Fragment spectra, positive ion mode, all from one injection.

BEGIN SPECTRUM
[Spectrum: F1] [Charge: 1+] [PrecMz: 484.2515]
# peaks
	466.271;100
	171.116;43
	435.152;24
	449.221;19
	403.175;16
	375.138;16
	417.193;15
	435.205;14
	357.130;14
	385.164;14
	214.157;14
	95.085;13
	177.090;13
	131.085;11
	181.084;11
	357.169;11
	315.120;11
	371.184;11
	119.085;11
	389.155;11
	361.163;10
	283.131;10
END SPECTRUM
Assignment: Tentative composition C24H38NO9+. This spectrum alone may not be enough to confirm it. It comes off at 8.0 min.

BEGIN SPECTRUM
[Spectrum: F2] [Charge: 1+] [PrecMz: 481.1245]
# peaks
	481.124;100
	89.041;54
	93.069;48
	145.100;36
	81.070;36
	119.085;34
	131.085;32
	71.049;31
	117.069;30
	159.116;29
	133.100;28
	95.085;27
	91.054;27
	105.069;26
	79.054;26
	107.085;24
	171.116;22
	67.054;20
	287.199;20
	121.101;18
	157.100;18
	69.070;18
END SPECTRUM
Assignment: Candidate ion formulas, none certain: C21H25N2O9S+, score 0.10; C21H30BrN4O2S+, score 0.09. Fragments with one fitting formula: 171.116 C13H15+, 159.116 C12H15+, 157.100 C12H13+, 145.100 C11H13+, 133.100 C10H13+, 131.085 C10H11+, 121.101 C9H13+, 119.085 C9H11+, 117.069 C9H9+, 107.085 C8H11+, 105.069 C8H9+, 95.085 C7H11+, 93.069 C7H9+, 91.054 C7H7+, 81.070 C6H9+, 79.054 C6H7+, 71.049 C4H7O+, 69.070 C5H9+, 67.054 C5H7+. It comes off at 8.0 min.

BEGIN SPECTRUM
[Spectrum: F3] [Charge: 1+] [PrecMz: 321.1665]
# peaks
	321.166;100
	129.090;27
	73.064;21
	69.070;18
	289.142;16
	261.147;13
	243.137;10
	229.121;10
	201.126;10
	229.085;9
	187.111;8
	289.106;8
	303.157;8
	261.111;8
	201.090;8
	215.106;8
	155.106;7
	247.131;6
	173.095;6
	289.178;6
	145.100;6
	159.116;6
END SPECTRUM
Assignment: Fragments with one fitting formula: 159.116 C12H15+, 155.106 C9H15O2+, 145.100 C11H13+, 129.090 C7H13O2+, 73.064 C4H9O+, 69.070 C5H9+. It comes off at 8.0 min.

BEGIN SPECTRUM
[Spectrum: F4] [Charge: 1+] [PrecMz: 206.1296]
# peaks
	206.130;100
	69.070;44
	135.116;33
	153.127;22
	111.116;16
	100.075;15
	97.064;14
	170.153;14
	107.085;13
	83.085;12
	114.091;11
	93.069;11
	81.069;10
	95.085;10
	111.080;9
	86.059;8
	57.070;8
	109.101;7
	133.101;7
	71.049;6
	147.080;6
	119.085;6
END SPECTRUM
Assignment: Losses from the precursor: HCl to 170.153. Fragments with one fitting formula: 170.153 C10H20NO+, 153.127 C10H17O+, 135.116 C10H15+, 133.101 C10H13+, 119.085 C9H11+, 114.091 C6H12NO+, 111.116 C8H15+, 111.080 C7H11O+, 109.101 C8H13+, 107.085 C8H11+, 100.075 C5H10NO+, 97.064 C6H9O+, 95.085 C7H11+, 93.069 C7H9+, 86.059 C4H8NO+, 83.085 C6H11+, 81.069 C6H9+, 71.049 C4H7O+, 69.070 C5H9+, 57.070 C4H9+. It comes off at 8.0 min.

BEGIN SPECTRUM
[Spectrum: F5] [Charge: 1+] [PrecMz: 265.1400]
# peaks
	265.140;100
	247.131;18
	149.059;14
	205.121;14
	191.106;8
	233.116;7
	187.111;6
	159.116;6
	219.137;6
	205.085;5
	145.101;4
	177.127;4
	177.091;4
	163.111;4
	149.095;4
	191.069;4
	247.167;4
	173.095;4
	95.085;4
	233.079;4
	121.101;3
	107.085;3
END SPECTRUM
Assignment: Fragments with one fitting formula: 121.101 C9H13+, 107.085 C8H11+, 95.085 C7H11+. It comes off at 8.1 min.

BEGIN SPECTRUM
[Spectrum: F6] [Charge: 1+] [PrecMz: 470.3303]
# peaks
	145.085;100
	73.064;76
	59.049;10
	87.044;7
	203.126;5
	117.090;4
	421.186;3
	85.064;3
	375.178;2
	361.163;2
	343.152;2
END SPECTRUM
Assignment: C22H48NO9+; most likely C22H44O9 as [M+NH4]+. No structure assigned. Estimated probability 0.88. It comes off at 8.1 min.
Peak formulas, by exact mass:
- 203.126: C10H19O4+
- 145.085: C7H13O3+
- 87.044: C4H7O2+
- 73.064: C4H9O+
- 59.049: C3H7O+

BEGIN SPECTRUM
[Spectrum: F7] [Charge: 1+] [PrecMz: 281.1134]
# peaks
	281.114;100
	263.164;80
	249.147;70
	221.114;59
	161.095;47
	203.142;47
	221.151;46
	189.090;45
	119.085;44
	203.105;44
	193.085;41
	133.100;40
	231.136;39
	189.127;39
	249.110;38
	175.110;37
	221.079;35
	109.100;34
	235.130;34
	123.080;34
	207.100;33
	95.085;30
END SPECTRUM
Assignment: Fragments with one fitting formula: 133.100 C10H13+, 123.080 C8H11O+, 119.085 C9H11+, 109.100 C8H13+, 95.085 C7H11+. It comes off at 8.1 min.

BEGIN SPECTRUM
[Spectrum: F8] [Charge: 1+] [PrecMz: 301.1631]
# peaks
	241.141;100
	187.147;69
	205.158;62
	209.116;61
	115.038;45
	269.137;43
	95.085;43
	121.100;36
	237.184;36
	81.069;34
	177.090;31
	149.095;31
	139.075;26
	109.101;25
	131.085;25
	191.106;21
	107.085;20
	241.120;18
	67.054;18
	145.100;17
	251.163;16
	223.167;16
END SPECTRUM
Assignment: C15H25O6+; most likely C15H24O6 as [M+H]+. No structure assigned. Estimated probability 0.86. It comes off at 8.1 min.
Peak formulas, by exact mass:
- 269.137: C14H21O5+ (loss of CH4O)
- 241.141: C13H21O4+ (loss of C2H4O2)
- 223.167: C14H23O2+ (loss of CH2O4)
- 209.116: C12H17O3+ (loss of C3H8O3)
- 205.158: C14H21O+ (loss of CH4O5)
- 191.106: C12H15O2+
- 187.147: C14H19+
- 149.095: C10H13O+
- 145.100: C11H13+
- 139.075: C8H11O2+
- 131.085: C10H11+
- 121.100: C9H13+
- 115.038: C5H7O3+
- 109.101: C8H13+
- 107.085: C8H11+
- 95.085: C7H11+
- 81.069: C6H9+
- 67.054: C5H7+

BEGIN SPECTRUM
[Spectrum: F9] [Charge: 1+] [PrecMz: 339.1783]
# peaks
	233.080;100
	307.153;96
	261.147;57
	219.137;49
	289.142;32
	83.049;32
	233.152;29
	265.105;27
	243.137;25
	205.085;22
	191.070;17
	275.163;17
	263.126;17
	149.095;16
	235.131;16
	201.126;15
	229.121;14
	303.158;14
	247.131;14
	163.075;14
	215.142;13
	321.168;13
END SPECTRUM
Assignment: C18H27O6+; most likely C18H26O6 as [M+H]+. No structure assigned. Estimated probability 0.97. It comes off at 8.2 min.
Peak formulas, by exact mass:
- 321.168: C18H25O5+ (loss of H2O)
- 307.153: C17H23O5+ (loss of CH4O)
- 303.158: C18H23O4+ (loss of 2 H2O)
- 289.142: C17H21O4+ (loss of CH6O2)
- 275.163: C17H23O3+ (loss of CH2O2 + H2O)
- 265.105: C14H17O5+ (loss of C4H10O)
- 263.126: C15H19O4+ (loss of C3H8O2)
- 261.147: C16H21O3+ (loss of C2H6O3)
- 247.131: C15H19O3+ (loss of C3H8O3)
- 243.137: C16H19O2+ (loss of C2H8O4)
- 235.131: C14H19O3+
- 233.152: C15H21O2+
- 229.121: C15H17O2+
- 219.137: C14H19O2+
- 215.142: C15H19O+
- 205.085: C12H13O3+
- 201.126: C14H17O+
- 191.070: C11H11O3+
- 163.075: C10H11O2+
- 149.095: C10H13O+
- 83.049: C5H7O+

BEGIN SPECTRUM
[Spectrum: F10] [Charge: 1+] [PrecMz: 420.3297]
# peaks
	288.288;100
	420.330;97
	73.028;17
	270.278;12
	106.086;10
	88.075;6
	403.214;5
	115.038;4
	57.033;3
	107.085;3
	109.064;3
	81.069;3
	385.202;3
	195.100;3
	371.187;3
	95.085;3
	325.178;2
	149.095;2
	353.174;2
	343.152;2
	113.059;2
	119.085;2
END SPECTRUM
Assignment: Tentative composition C22H46NO6+. Estimated probability 0.81. It comes off at 8.2 min.
Peak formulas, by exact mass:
- 420.330: C22H46NO6+ (precursor)
- 288.288: C17H38NO2+
- 270.278: C17H36NO+
- 115.038: C5H7O3+
- 106.086: C4H12NO2+
- 88.075: C4H10NO+
- 73.028: C3H5O2+

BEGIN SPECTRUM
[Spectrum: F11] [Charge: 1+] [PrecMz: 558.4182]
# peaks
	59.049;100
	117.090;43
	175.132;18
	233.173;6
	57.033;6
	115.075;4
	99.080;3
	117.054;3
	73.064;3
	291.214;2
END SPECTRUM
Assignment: Likely PPG (9), CC(O)COC(C)COC(C)COC(C)COC(C)COC(C)COC(C)COC(C)COC(C)CO (C27H56O10, [M+NH4]+). Estimated probability 0.89. It comes off at 8.2 min.
Peak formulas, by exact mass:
- 233.173: C12H25O4+
- 175.132: C9H19O3+
- 117.090: C6H13O2+
- 115.075: C6H11O2+
- 59.049: C3H7O+
- 57.033: C3H5O+
Ranked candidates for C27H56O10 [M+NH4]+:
- PPG (9), CC(O)COC(C)COC(C)COC(C)COC(C)COC(C)COC(C)COC(C)COC(C)CO, p=0.89
- none of these, p=0.11

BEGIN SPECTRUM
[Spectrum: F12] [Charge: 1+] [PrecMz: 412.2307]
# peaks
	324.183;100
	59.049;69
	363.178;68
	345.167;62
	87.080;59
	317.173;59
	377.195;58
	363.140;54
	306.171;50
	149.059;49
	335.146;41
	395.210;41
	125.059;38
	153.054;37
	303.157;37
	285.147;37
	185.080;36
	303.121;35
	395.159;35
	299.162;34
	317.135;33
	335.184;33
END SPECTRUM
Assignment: C21H34NO7+; most likely C21H30O7 as [M+NH4]+. No structure assigned. Estimated probability 0.95. It comes off at 8.2 min.
Peak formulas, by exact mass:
- 363.178: C20H27O6+ (loss of CH7NO)
- 345.167: C20H25O5+ (loss of CH9NO2)
- 335.184: C19H27O5+ (loss of C2H7NO2)
- 335.146: C18H23O6+ (loss of C3H11NO)
- 317.173: C19H25O4+ (loss of C2H9NO3)
- 303.157: C18H23O4+
- 299.162: C19H23O3+
- 285.147: C18H21O3+
- 185.080: C9H13O4+
- 153.054: C8H9O3+
- 149.059: C9H9O2+
- 125.059: C7H9O2+
- 87.080: C5H11O+
- 59.049: C3H7O+

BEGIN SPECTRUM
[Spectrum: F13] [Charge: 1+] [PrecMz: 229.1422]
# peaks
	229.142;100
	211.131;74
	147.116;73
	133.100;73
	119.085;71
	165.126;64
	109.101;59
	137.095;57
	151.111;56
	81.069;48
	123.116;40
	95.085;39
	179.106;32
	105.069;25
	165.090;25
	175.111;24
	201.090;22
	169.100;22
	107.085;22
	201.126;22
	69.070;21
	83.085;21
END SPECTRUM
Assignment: C12H21O4+; most likely C12H20O4 as [M+H]+. No structure assigned. Estimated probability 0.90. It comes off at 8.2 min.
Peak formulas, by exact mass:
- 229.142: C12H21O4+ (precursor)
- 211.131: C12H19O3+ (loss of H2O)
- 179.106: C11H15O2+ (loss of CH6O2)
- 175.111: C12H15O+ (loss of 3 H2O)
- 165.126: C11H17O+ (loss of CH2O2 + H2O)
- 165.090: C10H13O2+ (loss of C2H8O2)
- 151.111: C10H15O+ (loss of C2H6O3)
- 147.116: C11H15+ (loss of CH6O4)
- 137.095: C9H13O+ (loss of C3H8O3)
- 133.100: C10H13+ (loss of C2H8O4)
- 123.116: C9H15+
- 119.085: C9H11+
- 109.101: C8H13+
- 107.085: C8H11+
- 105.069: C8H9+
- 95.085: C7H11+
- 83.085: C6H11+
- 81.069: C6H9+
- 69.070: C5H9+

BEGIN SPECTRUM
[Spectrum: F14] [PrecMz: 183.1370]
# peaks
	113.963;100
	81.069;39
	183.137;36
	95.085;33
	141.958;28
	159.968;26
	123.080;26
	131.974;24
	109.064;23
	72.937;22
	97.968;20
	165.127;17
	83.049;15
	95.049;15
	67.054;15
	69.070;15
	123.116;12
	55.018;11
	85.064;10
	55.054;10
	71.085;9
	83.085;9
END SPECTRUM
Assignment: C11H19O2+; most likely C11H18O2 as [M+H]+. No structure assigned. Estimated probability 0.74. It comes off at 8.2 min.
Peak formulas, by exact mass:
- 183.137: C11H19O2+ (precursor)
- 165.127: C11H17O+ (loss of H2O)
- 123.116: C9H15+ (loss of C2H4O2)
- 123.080: C8H11O+ (loss of C3H8O)
- 109.064: C7H9O+ (loss of C4H10O)
- 95.085: C7H11+ (loss of C4H8O2)
- 95.049: C6H7O+ (loss of C5H12O)
- 85.064: C5H9O+ (loss of C6H10O)
- 83.085: C6H11+
- 83.049: C5H7O+
- 81.069: C6H9+
- 71.085: C5H11+
- 69.070: C5H9+
- 67.054: C5H7+
- 55.054: C4H7+
- 55.018: C3H3O+

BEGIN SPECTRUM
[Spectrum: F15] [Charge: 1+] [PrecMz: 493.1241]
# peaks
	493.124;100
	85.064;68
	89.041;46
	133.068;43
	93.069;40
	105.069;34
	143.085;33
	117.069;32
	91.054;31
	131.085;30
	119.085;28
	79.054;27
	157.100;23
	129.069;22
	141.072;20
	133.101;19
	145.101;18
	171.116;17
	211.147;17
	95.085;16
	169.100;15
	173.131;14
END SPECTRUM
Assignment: Fragments with one fitting formula: 173.131 C13H17+, 171.116 C13H15+, 169.100 C13H13+, 157.100 C12H13+, 145.101 C11H13+, 143.085 C11H11+, 133.101 C10H13+, 131.085 C10H11+, 129.069 C10H9+, 119.085 C9H11+, 117.069 C9H9+, 105.069 C8H9+, 95.085 C7H11+, 93.069 C7H9+, 91.054 C7H7+, 85.064 C5H9O+, 79.054 C6H7+. It comes off at 8.2 min.

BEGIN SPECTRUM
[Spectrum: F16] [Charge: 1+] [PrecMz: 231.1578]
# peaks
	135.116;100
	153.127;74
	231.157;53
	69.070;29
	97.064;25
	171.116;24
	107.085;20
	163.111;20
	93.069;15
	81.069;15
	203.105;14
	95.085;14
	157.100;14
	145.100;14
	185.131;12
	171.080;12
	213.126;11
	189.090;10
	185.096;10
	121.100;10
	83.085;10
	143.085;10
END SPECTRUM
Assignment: [M+H]+ of C12H22O4; a weak lead is 11-methoxy-11-oxoundecanoic acid, COC(=O)CCCCCCCCCC(=O)O or something close to it. Estimated probability 0.51. It comes off at 8.2 min.
Peak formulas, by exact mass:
- 231.157: C12H23O4+ (precursor)
- 163.111: C11H15O+ (loss of CH8O3)
- 153.127: C10H17O+ (loss of C2H6O3)
- 145.100: C11H13+ (loss of CH10O4)
- 143.085: C11H11+ (loss of CH12O4)
- 135.116: C10H15+ (loss of C2H8O4)
- 121.100: C9H13+
- 107.085: C8H11+
- 97.064: C6H9O+
- 95.085: C7H11+
- 93.069: C7H9+
- 83.085: C6H11+
- 81.069: C6H9+
- 69.070: C5H9+
Ranked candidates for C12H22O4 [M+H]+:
- 11-methoxy-11-oxoundecanoic acid, COC(=O)CCCCCCCCCC(=O)O, p=0.11
- Dodecanedioic acid, O=C(O)CCCCCCCCCCC(=O)O, p=0.11
- none of these, p=0.78

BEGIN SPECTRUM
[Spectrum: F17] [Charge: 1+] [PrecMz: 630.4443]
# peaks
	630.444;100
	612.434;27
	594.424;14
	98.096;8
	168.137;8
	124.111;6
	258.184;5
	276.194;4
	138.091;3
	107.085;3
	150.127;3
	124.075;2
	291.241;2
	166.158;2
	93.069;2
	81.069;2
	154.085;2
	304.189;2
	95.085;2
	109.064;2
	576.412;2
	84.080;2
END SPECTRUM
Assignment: C36H60N3O6+; most likely C36H59N3O6 as [M+H]+. No structure assigned. Estimated probability 0.87. It comes off at 8.3 min.
Peak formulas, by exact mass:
- 630.444: C36H60N3O6+ (precursor)
- 612.434: C36H58N3O5+ (loss of H2O)
- 594.424: C36H56N3O4+ (loss of 2 H2O)
- 576.412: C36H54N3O3+ (loss of 3 H2O)
- 304.189: C18H26NO3+
- 291.241: C18H31N2O+
- 276.194: C17H26NO2+
- 258.184: C17H24NO+
- 168.137: C10H18NO+
- 166.158: C11H20N+
- 154.085: C8H12NO2+
- 150.127: C10H16N+
- 138.091: C8H12NO+
- 124.111: C8H14N+
- 124.075: C7H10NO+
- 109.064: C7H9O+
- 107.085: C8H11+
- 98.096: C6H12N+
- 95.085: C7H11+
- 93.069: C7H9+
- 84.080: C5H10N+
- 81.069: C6H9+

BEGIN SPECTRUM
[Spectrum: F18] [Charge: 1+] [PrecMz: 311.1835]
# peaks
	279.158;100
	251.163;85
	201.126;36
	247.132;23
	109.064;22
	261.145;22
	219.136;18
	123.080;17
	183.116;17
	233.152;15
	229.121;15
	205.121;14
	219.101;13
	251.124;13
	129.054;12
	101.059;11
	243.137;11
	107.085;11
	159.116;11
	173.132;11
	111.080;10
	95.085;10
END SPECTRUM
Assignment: C17H27O5+; most likely C17H26O5 as [M+H]+. No structure assigned. Estimated probability 0.87. It comes off at 8.3 min.
Peak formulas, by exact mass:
- 279.158: C16H23O4+ (loss of CH4O)
- 251.163: C15H23O3+ (loss of C2H4O2)
- 247.132: C15H19O3+ (loss of C2H8O2)
- 243.137: C16H19O2+ (loss of CH8O3)
- 233.152: C15H21O2+ (loss of C2H6O3)
- 229.121: C15H17O2+ (loss of C2H10O3)
- 219.136: C14H19O2+ (loss of C3H8O3)
- 205.121: C13H17O2+
- 201.126: C14H17O+
- 183.116: C14H15+
- 173.132: C13H17+
- 159.116: C12H15+
- 129.054: C6H9O3+
- 123.080: C8H11O+
- 111.080: C7H11O+
- 109.064: C7H9O+
- 107.085: C8H11+
- 101.059: C5H9O2+
- 95.085: C7H11+

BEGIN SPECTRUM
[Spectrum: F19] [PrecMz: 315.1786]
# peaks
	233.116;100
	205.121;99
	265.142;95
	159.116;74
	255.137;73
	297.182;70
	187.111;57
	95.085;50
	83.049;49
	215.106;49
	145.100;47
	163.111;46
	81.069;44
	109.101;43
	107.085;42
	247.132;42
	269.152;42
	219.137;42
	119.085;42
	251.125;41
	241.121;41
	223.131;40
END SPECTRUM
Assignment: C16H27O6+; most likely C16H26O6 as [M+H]+. No structure assigned. Estimated probability 0.84. It comes off at 8.3 min.
Peak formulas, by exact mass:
- 265.142: C15H21O4+ (loss of CH6O2)
- 247.132: C15H19O3+ (loss of CH8O3)
- 233.116: C14H17O3+ (loss of C2H10O3)
- 223.131: C13H19O3+ (loss of C3H8O3)
- 219.137: C14H19O2+ (loss of C2H8O4)
- 215.106: C14H15O2+
- 205.121: C13H17O2+
- 187.111: C13H15O+
- 163.111: C11H15O+
- 159.116: C12H15+
- 145.100: C11H13+
- 119.085: C9H11+
- 109.101: C8H13+
- 107.085: C8H11+
- 95.085: C7H11+
- 83.049: C5H7O+
- 81.069: C6H9+

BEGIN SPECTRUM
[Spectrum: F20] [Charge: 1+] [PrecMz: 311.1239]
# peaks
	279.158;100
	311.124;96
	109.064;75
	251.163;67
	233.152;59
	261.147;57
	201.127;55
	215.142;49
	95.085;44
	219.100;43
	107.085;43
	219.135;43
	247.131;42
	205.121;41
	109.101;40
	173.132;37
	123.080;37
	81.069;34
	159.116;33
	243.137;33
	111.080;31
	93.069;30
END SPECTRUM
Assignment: C14H24KO5+; most likely C14H24O5 as [M+K]+. No structure assigned. This ion alone may not settle the call. Estimated probability 0.91. It comes off at 8.3 min.
Peak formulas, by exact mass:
- 311.124: C14H24KO5+ (precursor)
- 205.121: C13H17O2+
- 201.127: C14H17O+
- 173.132: C13H17+
- 159.116: C12H15+
- 123.080: C8H11O+
- 111.080: C7H11O+
- 109.101: C8H13+
- 109.064: C7H9O+
- 107.085: C8H11+
- 95.085: C7H11+
- 93.069: C7H9+
- 81.069: C6H9+

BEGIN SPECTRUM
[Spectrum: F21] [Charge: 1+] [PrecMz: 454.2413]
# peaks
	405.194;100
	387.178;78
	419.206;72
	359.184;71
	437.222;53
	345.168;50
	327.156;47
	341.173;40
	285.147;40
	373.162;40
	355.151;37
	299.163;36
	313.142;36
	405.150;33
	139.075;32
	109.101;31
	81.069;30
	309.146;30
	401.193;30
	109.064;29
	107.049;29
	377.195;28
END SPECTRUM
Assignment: C23H36NO8+; most likely C23H32O8 as [M+NH4]+. No structure assigned. Estimated probability 0.92. It comes off at 8.4 min.
Peak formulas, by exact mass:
- 401.193: C23H29O6+ (loss of 2 H2O + NH3)
- 387.178: C22H27O6+ (loss of CH9NO2)
- 373.162: C21H25O6+ (loss of C2H11NO2)
- 359.184: C21H27O5+ (loss of C2H9NO3)
- 355.151: C21H23O5+ (loss of C2H13NO3)
- 345.168: C20H25O5+
- 341.173: C21H25O4+
- 327.156: C20H23O4+
- 139.075: C8H11O2+
- 109.101: C8H13+
- 109.064: C7H9O+
- 107.049: C7H7O+
- 81.069: C6H9+

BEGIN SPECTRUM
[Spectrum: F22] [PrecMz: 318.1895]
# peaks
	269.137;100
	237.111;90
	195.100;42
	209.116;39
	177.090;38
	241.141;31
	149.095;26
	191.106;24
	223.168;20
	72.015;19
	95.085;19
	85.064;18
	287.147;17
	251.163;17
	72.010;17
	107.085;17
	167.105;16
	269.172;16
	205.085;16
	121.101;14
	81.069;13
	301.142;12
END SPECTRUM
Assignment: C15H28NO6+; most likely C15H24O6 as [M+NH4]+. No structure assigned. Estimated probability 0.90. It comes off at 8.4 min.
Peak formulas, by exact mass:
- 287.147: C14H23O6+ (loss of CH5N)
- 269.137: C14H21O5+ (loss of CH7NO)
- 241.141: C13H21O4+ (loss of C2H7NO2)
- 237.111: C13H17O4+ (loss of C2H11NO2)
- 223.168: C14H23O2+ (loss of CH5NO4)
- 209.116: C12H17O3+
- 205.085: C12H13O3+
- 191.106: C12H15O2+
- 167.105: C10H15O2+
- 149.095: C10H13O+
- 121.101: C9H13+
- 107.085: C8H11+
- 95.085: C7H11+
- 85.064: C5H9O+
- 81.069: C6H9+

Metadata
Source given for the study: environmental samples
Preparation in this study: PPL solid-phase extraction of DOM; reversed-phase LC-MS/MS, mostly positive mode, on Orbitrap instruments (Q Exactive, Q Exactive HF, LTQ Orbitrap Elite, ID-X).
Sample metadata: method: laboratory 30; material: algae extract 5% in marine DOM; extract: PPL solid-phase extraction
Study: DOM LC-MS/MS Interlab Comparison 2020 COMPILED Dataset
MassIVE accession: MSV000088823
